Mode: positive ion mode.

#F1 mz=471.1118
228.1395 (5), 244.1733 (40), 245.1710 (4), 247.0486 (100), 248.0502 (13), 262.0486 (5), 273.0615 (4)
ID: Ion formula probably C26H16N4NaO4+. A better scan would help confirm this. (p = 0.85). Elutes at 3.4 min.

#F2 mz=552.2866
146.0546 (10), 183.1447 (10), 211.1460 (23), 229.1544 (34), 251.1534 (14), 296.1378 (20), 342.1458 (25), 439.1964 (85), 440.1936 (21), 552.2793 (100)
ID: Ion formula probably C27H39N5NaO6+. This ion alone may not settle the call. (p = 0.67). Elutes at 2.9 min.

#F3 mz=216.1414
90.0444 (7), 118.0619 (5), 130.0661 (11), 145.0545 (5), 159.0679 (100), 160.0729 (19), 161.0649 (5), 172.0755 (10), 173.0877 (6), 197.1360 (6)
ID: Tentatively Pseudane V, CCCCCc1cc(=O)c2ccccc2[nH]1 (C14H17NO, [M+H]+). (p = 0.53). Elutes at 3.3 min.
Peaks:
172.0755 C11H10NO+ (C3H8 lost)
130.0661 C9H8N+ (C5H10O lost)
Ranked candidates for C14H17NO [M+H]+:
Pseudane V, CCCCCc1cc(=O)c2ccccc2[nH]1 (53%)
2-isopentylquinoline-4-one, CC(C)CCc1cc(=O)c2ccccc2[nH]1 (10%)
other (37%)

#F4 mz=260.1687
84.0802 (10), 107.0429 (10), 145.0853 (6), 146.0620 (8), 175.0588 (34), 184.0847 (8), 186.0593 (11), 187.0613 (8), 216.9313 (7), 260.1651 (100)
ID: Likely calcium adduct ion: CaC15H26N+. A better scan would help confirm this. (p = 0.71). Elutes at 4.8 min.

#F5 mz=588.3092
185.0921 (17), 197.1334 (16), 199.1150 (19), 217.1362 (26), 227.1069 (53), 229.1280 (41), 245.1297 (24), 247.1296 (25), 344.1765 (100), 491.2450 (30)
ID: C29H42N5O8+; most likely C29H41N5O8 as [M+H]+. No structure assigned. A better scan would help confirm this. (p = 0.83). Elutes at 2.7 min.
Peaks:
491.2450 C24H35N4O7+ (C5H7NO lost)
344.1765 C10H26N5O8+
247.1296 C10H19N2O5+
229.1280 C9H17N4O3+
227.1069 C15H15O2+
197.1334 C15H17+
185.0921 C8H13N2O3+

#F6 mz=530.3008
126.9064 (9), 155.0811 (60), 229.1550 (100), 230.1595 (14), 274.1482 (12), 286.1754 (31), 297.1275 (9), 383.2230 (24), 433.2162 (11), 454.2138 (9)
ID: [M+H]+ of C27H39N5O6; a weak lead is CCC(C)C(NC(=O)C1CCCN1C(=O)CNC(=O)C1CCCN1C(=O)C(N)Cc1ccccc1)C(=O)O or something close to it. A better scan would help confirm this. (p = 0.52). Elutes at 2.6 min.
Peaks:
433.2162 C26H29N2O4+ (CH11N3O2 lost)
274.1482 C10H20N5O4+
229.1550 C11H21N2O3+
155.0811 C7H11N2O2+
Ranked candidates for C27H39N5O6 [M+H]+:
CCC(C)C(NC(=O)C1CCCN1C(=O)CNC(=O)C1CCCN1C(=O)C(N)Cc1ccccc1)C(=O)O (33%)
CC(C)CC(NC(=O)C1CCCN1C(=O)CNC(=O)C1CCCN1C(=O)C(N)Cc1ccccc1)C(=O)O (in silico) (7%)
CCC(C)C(NC(=O)C1CCCN1C(=O)C(Cc1ccccc1)NC(=O)C1CCCN1C(=O)CN)C(=O)O (3%)
other (57%)

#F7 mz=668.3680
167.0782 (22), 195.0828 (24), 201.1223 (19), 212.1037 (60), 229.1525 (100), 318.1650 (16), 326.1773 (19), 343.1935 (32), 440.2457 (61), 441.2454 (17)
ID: Ion formula probably C29H50N9O9+. A better scan would help confirm this. (p = 0.71). Elutes at 2.6 min.
Peaks:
212.1037 C9H14N3O3+

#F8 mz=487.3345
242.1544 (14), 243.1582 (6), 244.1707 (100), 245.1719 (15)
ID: C32H43N2O2+; most likely C16H21NO as [2M+H]+. No structure assigned. This ion alone may not settle the call. (p = 0.79). Elutes at 4.0 min.
Peaks:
244.1707 C16H22NO+
242.1544 C16H20NO+

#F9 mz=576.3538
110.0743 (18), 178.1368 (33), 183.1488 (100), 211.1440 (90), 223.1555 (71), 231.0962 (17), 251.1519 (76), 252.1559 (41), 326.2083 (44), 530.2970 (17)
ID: Ion formula probably C28H46N7O6+. (p = 0.52). Elutes at 2.9 min.
Peaks:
530.2970 C27H40N5O6+ (CH6N2 lost)
211.1440 C11H19N2O2+
183.1488 C10H19N2O+
Ranked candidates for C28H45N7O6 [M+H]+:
CC(C)CC(NC(=O)C1CCCN1C(=O)C(CC(C)C)NC(=O)C(N)Cc1cnc[nH]1)C(=O)N1CCCC1C(=O)O (11%)
CC(C)CC(N)C(=O)NC(Cc1cnc[nH]1)C(=O)N1CCCC1C(=O)NC(CC(C)C)C(=O)N1CCCC1C(=O)O (in silico) (8%)
other (81%)

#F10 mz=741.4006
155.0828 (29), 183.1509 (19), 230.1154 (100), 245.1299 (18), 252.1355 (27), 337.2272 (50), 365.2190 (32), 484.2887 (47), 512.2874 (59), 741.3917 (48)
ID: [M+H]+ of C36H52N8O9; a weak lead is CCC(C)C(NC(=O)C1CCCN1C(=O)CNC(=O)C1CCCN1C(=O)C(N)Cc1ccccc1)C(=O)N1CCCC1C(=O)NC(CC(N)=O)C(=O)O or something close to it. (p = 0.62). Elutes at 2.7 min.
Peaks:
741.3917 C36H53N8O9+ precursor
183.1509 C10H19N2O+
155.0828 C7H11N2O2+
Ranked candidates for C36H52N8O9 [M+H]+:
CCC(C)C(NC(=O)C1CCCN1C(=O)CNC(=O)C1CCCN1C(=O)C(N)Cc1ccccc1)C(=O)N1CCCC1C(=O)NC(CC(N)=O)C(=O)O (62%)
CC(C)CC(NC(=O)C1CCCN1C(=O)CNC(=O)C1CCCN1C(=O)C(N)Cc1ccccc1)C(=O)N1CCCC1C(=O)NC(CC(N)=O)C(=O)O (in silico) (3%)
other (35%)

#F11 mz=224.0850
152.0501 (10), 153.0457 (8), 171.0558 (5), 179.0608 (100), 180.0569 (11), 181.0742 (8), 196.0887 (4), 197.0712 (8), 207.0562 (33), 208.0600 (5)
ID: C13H10N3O+; most likely C13H9N3O as [M+H]+. No structure assigned. (p = 0.89). Elutes at 3.1 min.
Peaks:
207.0562 C13H7N2O+ (NH3 lost)
197.0712 C12H9N2O+ (HCN lost)
196.0887 C12H10N3+ (CO lost)
181.0742 C12H9N2+ (HNCO lost)
179.0608 C12H7N2+ (CH3NO lost)
171.0558 C10H7N2O+ (C3H3N lost)
152.0501 C11H6N+ (C2H4N2O lost)
Ranked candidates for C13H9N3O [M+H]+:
phenazine-1-carboxamide, NC(=O)c1cccc2nc3ccccc3nc12 (44%)
other (56%)

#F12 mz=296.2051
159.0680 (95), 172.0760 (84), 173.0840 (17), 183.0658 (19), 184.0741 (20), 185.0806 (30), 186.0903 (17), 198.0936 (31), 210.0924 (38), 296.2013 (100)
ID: Ion formula probably C20H26NO+. (p = 0.77). Elutes at 4.9 min.
Peaks:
296.2013 C20H26NO+ precursor
210.0924 C14H12NO+ (C6H14 lost)
198.0936 C13H12NO+ (C7H14 lost)
186.0903 C12H12NO+
184.0741 C12H10NO+
172.0760 C11H10NO+

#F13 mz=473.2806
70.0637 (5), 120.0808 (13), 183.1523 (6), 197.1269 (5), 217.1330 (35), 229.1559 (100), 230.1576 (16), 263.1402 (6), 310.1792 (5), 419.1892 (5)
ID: C25H37N4O5+; most likely C25H36N4O5 as [M+H]+. No structure assigned. A better scan would help confirm this. (p = 0.81). Elutes at 2.8 min.
Peaks:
229.1559 C11H21N2O3+
217.1330 C13H17N2O+
197.1269 C10H17N2O2+
120.0808 C8H10N+
70.0637 C4H8N+
Ranked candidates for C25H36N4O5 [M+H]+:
CCC(C)C(NC(=O)C1CCCN1C(=O)C(Cc1ccccc1)NC(=O)C1CCCN1)C(=O)O (in silico) (14%)
other (86%)

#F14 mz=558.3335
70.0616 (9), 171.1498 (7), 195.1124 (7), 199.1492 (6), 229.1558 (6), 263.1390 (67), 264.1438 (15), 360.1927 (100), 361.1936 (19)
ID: [M+H]+ of C29H43N5O6; probably CC(C)C(N)C(=O)NC(C(=O)N1CCCC1C(=O)N1CCCC1C(=O)NC(Cc1ccccc1)C(=O)O)C(C)C or a near isomer. (p = 0.77). Elutes at 2.7 min.
Peaks:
360.1927 C19H26N3O4+
263.1390 C14H19N2O3+
229.1558 C11H21N2O3+
199.1492 C15H19+
195.1124 C10H15N2O2+
171.1498 C9H19N2O+
Ranked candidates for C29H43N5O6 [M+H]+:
CC(C)C(N)C(=O)NC(C(=O)N1CCCC1C(=O)N1CCCC1C(=O)NC(Cc1ccccc1)C(=O)O)C(C)C (77%)
other (23%)

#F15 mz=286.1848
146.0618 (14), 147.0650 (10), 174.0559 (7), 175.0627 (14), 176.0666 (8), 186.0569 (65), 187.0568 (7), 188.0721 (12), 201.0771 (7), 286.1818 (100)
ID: Likely calcium adduct ion: CaC17H28N+. (p = 0.81). Elutes at 5.0 min.

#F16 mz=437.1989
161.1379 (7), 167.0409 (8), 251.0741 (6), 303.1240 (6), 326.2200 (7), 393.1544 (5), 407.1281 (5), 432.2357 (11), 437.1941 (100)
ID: Ion formula probably C24H30NaO6+. This ion alone may not settle the call. Elutes at 4.4 min.

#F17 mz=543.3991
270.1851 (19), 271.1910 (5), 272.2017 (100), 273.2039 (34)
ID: Ion formula probably C36H51N2O2+. (p = 0.82). Elutes at 4.6 min.
Peaks:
272.2017 C18H26NO+
270.1851 C18H24NO+

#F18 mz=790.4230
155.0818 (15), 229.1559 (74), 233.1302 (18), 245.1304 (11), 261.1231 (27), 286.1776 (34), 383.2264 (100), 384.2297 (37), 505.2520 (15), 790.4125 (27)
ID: [M+H]+ of C41H55N7O9; probably CCC(C)C(NC(=O)C1CCCN1C(=O)CNC(=O)C1CCCN1C(=O)C(Cc1ccccc1)NC(=O)C1CCCN1C(=O)C(N)Cc1ccc(O)cc1)C(=O)O or a near isomer. (p = 0.72). Elutes at 3.1 min.
Peaks:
790.4125 C41H56N7O9+ precursor
261.1231 C14H17N2O3+
229.1559 C11H21N2O3+
155.0818 C7H11N2O2+
Ranked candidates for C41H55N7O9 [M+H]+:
CCC(C)C(NC(=O)C1CCCN1C(=O)CNC(=O)C1CCCN1C(=O)C(Cc1ccccc1)NC(=O)C1CCCN1C(=O)C(N)Cc1ccc(O)cc1)C(=O)O (72%)
other (28%)

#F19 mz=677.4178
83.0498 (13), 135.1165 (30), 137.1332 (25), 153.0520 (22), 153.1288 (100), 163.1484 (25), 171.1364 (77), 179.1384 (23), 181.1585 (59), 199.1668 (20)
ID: [M+H]+ of C34H60O13; a weak lead is CCCCCCC=CCC(CC(=O)O)OC(=O)CC(CCCCCCC)OC1OC(C)C(O)C(O)C1OC1OC(C)C(O)C(O)C1O or something close to it. A better scan would help confirm this. (p = 0.50). Elutes at 5.2 min.
Peaks:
181.1585 C12H21O+
171.1364 C10H19O2+
163.1484 C12H19+
153.1288 C10H17O+
137.1332 C10H17+
135.1165 C10H15+
83.0498 C5H7O+

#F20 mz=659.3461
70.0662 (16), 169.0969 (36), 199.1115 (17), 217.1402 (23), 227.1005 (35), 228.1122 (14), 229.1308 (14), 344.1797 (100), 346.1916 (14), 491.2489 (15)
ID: C32H47N6O9+; most likely C32H46N6O9 as [M+H]+. No structure assigned. Class: Carboxylic acids and derivatives. A better scan would help confirm this. (p = 0.92). Elutes at 2.7 min.
Peaks:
228.1122 C13H14N3O+
217.1402 C7H17N6O2+
199.1115 C14H15O+
169.0969 C8H13N2O2+
70.0662 C4H8N+
Ranked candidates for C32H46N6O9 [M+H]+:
CC(N)C(=O)N1CCCC1C(=O)NC(Cc1ccccc1)C(=O)N1CCCC1C(=O)NC(CCC(=O)O)C(=O)NC(C(=O)O)C(C)C (in silico) (20%)
other (80%)

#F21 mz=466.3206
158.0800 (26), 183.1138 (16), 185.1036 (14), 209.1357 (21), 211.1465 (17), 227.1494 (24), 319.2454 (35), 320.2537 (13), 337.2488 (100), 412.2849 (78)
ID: [M+H]+ of C26H43NO6, probably glycocholic acid, CC(CCC(=O)NCC(=O)O)C1CCC2C3C(O)CC4CC(O)CCC4(C)C3CC(O)C12C. Class: Steroids and steroid derivatives. (p = 0.80). Elutes at 3.6 min.
Peaks:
412.2849 C26H38NO3+ (3 H2O lost)
337.2488 C24H33O+
211.1465 C16H19+
158.0800 C7H12NO3+ (piece *C(C)CCC(=O)NCC(=O)O)
Ranked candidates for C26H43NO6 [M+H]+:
glycocholic acid, CC(CCC(=O)NCC(=O)O)C1CCC2C3C(O)CC4CC(O)CCC4(C)C3CC(O)C12C (80%)
CC(CCC(=O)NCC(=O)O)C1CCC2C3(O)CCC4CC(O)CCC4(C)C3CC(O)C12C (6%)
other (14%)

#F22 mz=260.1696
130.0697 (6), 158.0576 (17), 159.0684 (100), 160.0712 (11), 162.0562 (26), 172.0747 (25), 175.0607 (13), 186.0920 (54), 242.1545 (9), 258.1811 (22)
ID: Likely calcium adduct ion: CaC15H26N+. (p = 0.70). Elutes at 3.9 min.

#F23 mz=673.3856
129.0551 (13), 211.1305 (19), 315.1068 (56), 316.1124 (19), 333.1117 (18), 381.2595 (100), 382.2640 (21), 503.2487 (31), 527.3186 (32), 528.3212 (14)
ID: [M+Na]+ of C32H58O13; a weak lead is Rha-Rha-C10-C10, CCCCCCCC(CC(=O)O)OC(=O)CC(CCCCCCC)OC1OC(C)C(O)C(O)C1OC1OC(C)C(O)C(O)C1O or something close to it. Class: Fatty Acyls. (p = 0.63). Elutes at 5.0 min.
Peaks:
527.3186 C26H48NaO9+
129.0551 C6H9O3+
Ranked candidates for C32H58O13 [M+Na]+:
Rha-Rha-C10-C10, CCCCCCCC(CC(=O)O)OC(=O)CC(CCCCCCC)OC1OC(C)C(O)C(O)C1OC1OC(C)C(O)C(O)C1O (63%)
CCCCCCCC(CC(=O)O)OC(=O)CC(CCCCCCC)OC1OC(C)C(O)C(OC2OC(C)C(O)C(O)C2O)C1O (6%)
CCCCCCCC(CC(=O)O)OC(=O)CC(CCCCCCC)OC1(OC2OC(C)C(O)C(O)C2O)COC(C)C(O)C1O (5%)
CCCCCC(C)C(CC(=O)O)OC(=O)CC(OC1OC(C)C(O)C(O)C1OC1OC(C)C(O)C(O)C1O)C(C)CCCCC (4%)
other (22%)

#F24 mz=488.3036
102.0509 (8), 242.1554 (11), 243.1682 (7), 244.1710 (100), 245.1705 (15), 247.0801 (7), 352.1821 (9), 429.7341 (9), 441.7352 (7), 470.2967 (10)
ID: Ion formula probably C26H43NNaO6+. A better scan would help confirm this. (p = 0.82). Elutes at 3.6 min.
Peaks:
244.1710 C16H22NO+
242.1554 C16H20NO+

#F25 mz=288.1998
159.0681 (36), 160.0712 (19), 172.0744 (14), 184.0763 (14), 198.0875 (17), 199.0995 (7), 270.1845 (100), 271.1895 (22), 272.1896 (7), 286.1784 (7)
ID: Ion formula probably C18H26NO2+. A better scan would help confirm this. (p = 0.87). Elutes at 3.8 min.
Peaks:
270.1845 C18H24NO+ (H2O lost)
172.0744 C11H10NO+

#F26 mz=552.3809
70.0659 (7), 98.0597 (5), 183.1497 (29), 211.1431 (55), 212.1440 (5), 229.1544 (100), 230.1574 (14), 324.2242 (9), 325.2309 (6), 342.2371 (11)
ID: C28H50N5O6+; most likely C28H49N5O6 as [M+H]+. No structure assigned. (p = 0.78). Elutes at 3.2 min.
Peaks:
325.2309 C14H33N2O6+
229.1544 C11H21N2O3+
211.1431 C11H19N2O2+
183.1497 C10H19N2O+
98.0597 C5H8NO+
70.0659 C4H8N+
Ranked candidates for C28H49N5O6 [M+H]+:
CC(C)CC(N)C(=O)N1CCCC1C(=O)NC(CC(C)C)C(=O)N1CCCC1C(=O)NC(CC(C)C)C(=O)O (15%)
CCC(C)C(N)C(=O)N1CCCC1C(=O)NC(C(=O)N1CCCC1C(=O)NC(C(=O)O)C(C)CC)C(C)CC (in silico) (3%)
other (82%)

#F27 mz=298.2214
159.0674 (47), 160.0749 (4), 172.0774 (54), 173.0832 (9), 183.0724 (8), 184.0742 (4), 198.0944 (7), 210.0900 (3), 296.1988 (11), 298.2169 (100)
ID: [M+H]+ of C20H27NO; a weak lead is CCCCCCCCC=CCc1cc(=O)c2ccccc2[nH]1 or something close to it. (p = 0.51). Elutes at 4.6 min.
Peaks:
298.2169 C20H28NO+ precursor
184.0742 C12H10NO+
172.0774 C11H10NO+
160.0749 C10H10NO+
Ranked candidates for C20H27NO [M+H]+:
CCCCCCCCC=CCc1cc(=O)c2ccccc2[nH]1 (51%)
2-[(E)-dec-1-enyl]-1-methylquinolin-4-one, CCCCCCCCC=Cc1cc(=O)c2ccccc2n1C (6%)
2-octyl-1-prop-1-enylquinolin-4-one, CC=Cn1c(CCCCCCCC)cc(=O)c2ccccc21 (4%)
other (39%)

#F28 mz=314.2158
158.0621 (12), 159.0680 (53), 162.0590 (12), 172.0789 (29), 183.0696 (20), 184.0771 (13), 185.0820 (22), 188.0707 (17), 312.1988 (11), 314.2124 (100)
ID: C20H28NO2+; most likely C20H27NO2 as [M+H]+. No structure assigned. (p = 0.72). Elutes at 4.7 min.
Peaks:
314.2124 C20H28NO2+ precursor
188.0707 C11H10NO2+
184.0771 C12H10NO+

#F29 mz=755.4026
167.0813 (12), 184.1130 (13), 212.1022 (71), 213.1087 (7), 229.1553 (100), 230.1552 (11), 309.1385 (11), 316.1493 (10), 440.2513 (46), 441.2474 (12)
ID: C33H55N8O12+; most likely C33H54N8O12 as [M+H]+. No structure assigned. (p = 0.86). Elutes at 2.6 min.
Peaks:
230.1552 C15H20NO+
229.1553 C11H21N2O3+
212.1022 C9H14N3O3+
167.0813 C8H11N2O2+

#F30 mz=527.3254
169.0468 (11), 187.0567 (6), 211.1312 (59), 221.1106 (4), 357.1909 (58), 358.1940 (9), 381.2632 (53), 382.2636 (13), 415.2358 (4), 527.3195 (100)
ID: [M+Na]+ of C26H48O9; probably Rha-C10-C10, CCCCCCCC(CC(=O)O)OC(=O)CC(CCCCCCC)OC1OC(C)C(O)C(O)C1O or a near isomer. (p = 0.80). Elutes at 5.2 min.
Peaks:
527.3195 C26H48NaO9+ precursor
415.2358 C21H35O8+
187.0567 C6H12NaO5+
169.0468 C6H10NaO4+
Ranked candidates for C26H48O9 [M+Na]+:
Rha-C10-C10, CCCCCCCC(CC(=O)O)OC(=O)CC(CCCCCCC)OC1OC(C)C(O)C(O)C1O (80%)
other (20%)

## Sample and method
Sample origin: Pseudomonas aeruginosa
MS platform: microTOF LC
Extract: ethyl acetate/methanol
Strain: PA14
Genotype: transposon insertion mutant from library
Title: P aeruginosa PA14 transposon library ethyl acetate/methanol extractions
